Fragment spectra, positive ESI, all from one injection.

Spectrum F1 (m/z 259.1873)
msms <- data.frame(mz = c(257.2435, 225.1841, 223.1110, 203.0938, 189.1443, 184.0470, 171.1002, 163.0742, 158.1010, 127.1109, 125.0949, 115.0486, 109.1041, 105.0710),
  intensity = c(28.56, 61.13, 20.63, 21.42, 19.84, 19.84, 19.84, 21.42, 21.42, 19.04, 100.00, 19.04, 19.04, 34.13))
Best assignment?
Best ion formula, uncertain: C14H27O4+. This scan alone may not settle the call. It comes off at 5.4 min.

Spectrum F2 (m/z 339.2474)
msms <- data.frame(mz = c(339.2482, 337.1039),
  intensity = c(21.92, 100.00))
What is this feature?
Best ion formula, uncertain: C18H36NaO4+. This scan alone may not settle the call. Some main peaks are unassigned, so the spectrum may be mixed. It comes off at 5.5 min.

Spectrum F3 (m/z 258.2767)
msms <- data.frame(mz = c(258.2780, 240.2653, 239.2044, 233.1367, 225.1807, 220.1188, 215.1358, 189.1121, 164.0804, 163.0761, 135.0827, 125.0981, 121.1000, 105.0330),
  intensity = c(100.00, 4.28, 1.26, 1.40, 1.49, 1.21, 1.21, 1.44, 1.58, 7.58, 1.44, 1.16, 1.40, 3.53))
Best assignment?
Best ion formula, uncertain: C16H36NO+. This scan alone may not settle the call. It comes off at 5.5 min.

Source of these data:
Organism: Homo sapiens
Mass spectrometer: maXis
Study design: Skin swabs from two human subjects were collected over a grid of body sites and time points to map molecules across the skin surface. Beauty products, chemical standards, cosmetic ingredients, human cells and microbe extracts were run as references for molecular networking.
Material: skin swab
Title: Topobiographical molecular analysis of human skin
